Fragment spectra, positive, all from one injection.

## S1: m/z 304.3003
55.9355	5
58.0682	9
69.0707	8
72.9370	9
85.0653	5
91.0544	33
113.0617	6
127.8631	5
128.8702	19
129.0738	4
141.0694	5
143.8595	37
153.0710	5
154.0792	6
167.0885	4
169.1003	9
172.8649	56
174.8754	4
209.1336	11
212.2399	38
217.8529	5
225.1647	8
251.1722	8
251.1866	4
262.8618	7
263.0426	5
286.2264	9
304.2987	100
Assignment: Ion formula probably C21H38N+. Much of the strong signal is not assigned to this ion. RT = 29.4 min

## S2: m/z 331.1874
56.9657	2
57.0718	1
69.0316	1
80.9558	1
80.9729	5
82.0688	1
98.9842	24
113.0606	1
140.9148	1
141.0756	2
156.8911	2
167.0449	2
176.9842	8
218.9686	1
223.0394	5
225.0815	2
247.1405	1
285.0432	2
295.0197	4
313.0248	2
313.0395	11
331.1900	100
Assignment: Composition C18H28NaO4+; not identified further. This ion alone may not settle the call. RT = 29.4 min

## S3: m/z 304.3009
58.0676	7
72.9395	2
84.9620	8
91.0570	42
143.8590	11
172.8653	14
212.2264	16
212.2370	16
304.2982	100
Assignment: Composition C21H38N+; not identified further. RT = 29.4 min

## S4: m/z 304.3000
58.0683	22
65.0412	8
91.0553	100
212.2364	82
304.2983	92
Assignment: [M]+ of C21H38N; a weak lead is Benzododecinium, CCCCCCCCCCCC[N+](C)(C)Cc1ccccc1 or something close to it. RT = 29.5 min.
Fragment ions: 91.0553: C7H7+; 212.2364: C14H30N+ (C7H8 lost); 304.2983: C21H38N+ (precursor)
Candidates for C21H38N [M]+, with the chance of each: Benzododecinium, CCCCCCCCCCCC[N+](C)(C)Cc1ccccc1: 0.56; other: 0.44

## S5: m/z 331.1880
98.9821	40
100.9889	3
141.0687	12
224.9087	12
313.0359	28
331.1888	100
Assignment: Composition C18H28NaO4+; not identified further. This ion alone may not settle the call. RT = 29.6 min

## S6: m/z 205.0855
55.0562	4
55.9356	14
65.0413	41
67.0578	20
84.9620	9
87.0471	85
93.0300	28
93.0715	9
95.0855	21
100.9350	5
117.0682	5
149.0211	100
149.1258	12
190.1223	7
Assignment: Ion formula probably C12H13O3+. Much of the strong signal is not assigned to this ion. RT = 29.7 min

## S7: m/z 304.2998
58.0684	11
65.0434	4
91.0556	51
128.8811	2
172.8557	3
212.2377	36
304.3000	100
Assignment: [M]+ of C21H38N; a weak lead is Benzododecinium, CCCCCCCCCCCC[N+](C)(C)Cc1ccccc1 or something close to it. Likely class: Benzene and substituted derivatives. RT = 29.7 min.
Fragment ions: 91.0556: C7H7+; 212.2377: C14H30N+ (C7H8 lost); 304.3000: C21H38N+ (precursor)
Candidates for C21H38N [M]+, with the chance of each: Benzododecinium, CCCCCCCCCCCC[N+](C)(C)Cc1ccccc1: 0.56; other: 0.44

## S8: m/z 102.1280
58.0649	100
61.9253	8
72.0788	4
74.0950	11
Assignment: [M+H]+ of C6H15N; a weak lead is Triethylamine, CCN(CC)CC or something close to it. Likely class: Organonitrogen compounds. RT = 29.7 min.
Fragment ions: 58.0649: C3H8N+ (C3H8 lost)
Candidates for C6H15N [M+H]+, with the chance of each: Triethylamine, CCN(CC)CC: 0.48; other: 0.52

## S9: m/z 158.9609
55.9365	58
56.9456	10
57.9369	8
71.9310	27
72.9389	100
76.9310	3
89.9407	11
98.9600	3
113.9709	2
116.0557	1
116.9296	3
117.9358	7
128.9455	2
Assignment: Likely inorganic or metal-containing ion. RT = 29.7 min

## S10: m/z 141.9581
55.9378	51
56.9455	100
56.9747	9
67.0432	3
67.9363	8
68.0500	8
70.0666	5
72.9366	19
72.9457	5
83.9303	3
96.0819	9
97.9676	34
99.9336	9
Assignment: Likely inorganic or metal-containing ion. A better scan would help confirm this. RT = 29.7 min

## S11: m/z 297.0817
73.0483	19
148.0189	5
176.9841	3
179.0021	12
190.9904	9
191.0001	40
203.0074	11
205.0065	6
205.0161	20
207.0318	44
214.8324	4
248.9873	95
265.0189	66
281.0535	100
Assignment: Likely siloxane background ion. RT = 29.7 min

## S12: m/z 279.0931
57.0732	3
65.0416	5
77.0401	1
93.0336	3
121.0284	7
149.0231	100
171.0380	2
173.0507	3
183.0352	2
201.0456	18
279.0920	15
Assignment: Composition C18H16OP+; not identified further. Much of the strong signal is not assigned to this ion. RT = 29.7 min

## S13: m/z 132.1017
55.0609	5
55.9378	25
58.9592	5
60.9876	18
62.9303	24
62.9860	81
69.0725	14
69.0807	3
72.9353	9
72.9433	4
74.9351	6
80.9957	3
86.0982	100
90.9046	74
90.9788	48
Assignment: Composition C6H14NO2+; not identified further. Much of the strong signal is not assigned to this ion. RT = 29.8 min

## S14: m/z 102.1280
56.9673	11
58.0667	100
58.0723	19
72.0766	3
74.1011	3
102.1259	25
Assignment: Composition C6H16N+; not identified further. A better scan would help confirm this. Much of the strong signal is not assigned to this ion. RT = 29.8 min

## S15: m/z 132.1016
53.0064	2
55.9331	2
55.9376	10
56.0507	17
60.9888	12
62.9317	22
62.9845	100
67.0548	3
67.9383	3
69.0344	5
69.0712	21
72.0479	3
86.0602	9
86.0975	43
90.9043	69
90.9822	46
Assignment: C6H14NO2+; most likely C6H13NO2 as [M+H]+. No structure assigned. Much of the strong signal is not assigned to this ion. RT = 29.8 min

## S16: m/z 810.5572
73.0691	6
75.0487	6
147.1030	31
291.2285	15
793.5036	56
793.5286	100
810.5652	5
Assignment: Ion formula probably C41H80NO14+. A better scan would help confirm this. RT = 30.0 min.
Fragment ions: 147.1030: C7H15O3+; 793.5286: C41H77O14+ (NH3 lost); 810.5652: C41H80NO14+ (precursor)

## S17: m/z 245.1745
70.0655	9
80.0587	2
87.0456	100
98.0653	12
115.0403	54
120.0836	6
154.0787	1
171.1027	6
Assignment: Composition C13H25O4+; not identified further. A better scan would help confirm this. Much of the strong signal is not assigned to this ion. RT = 30.0 min

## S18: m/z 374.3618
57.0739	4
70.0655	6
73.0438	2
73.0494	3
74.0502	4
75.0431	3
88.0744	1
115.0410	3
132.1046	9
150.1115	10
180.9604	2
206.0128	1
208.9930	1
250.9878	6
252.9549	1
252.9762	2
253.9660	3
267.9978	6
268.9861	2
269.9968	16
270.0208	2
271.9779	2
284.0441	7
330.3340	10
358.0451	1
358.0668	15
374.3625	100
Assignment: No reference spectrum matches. No confident formula. By mass alone: 75.0431 C3H7O2+, 70.0655 C4H8N+. Possible markers: 70.0655 (proline immonium). RT = 30.1 min

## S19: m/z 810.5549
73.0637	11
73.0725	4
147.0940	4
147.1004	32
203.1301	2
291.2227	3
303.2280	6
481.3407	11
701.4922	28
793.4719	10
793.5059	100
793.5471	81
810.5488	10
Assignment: Ion formula probably C41H80NO14+. A better scan would help confirm this. RT = 30.1 min

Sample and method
Source given for the study: vinegar
Mass spectrometer: Agilent 5977B,  TripleTOF5600
Sample metadata: material: commercial vinegar
Study: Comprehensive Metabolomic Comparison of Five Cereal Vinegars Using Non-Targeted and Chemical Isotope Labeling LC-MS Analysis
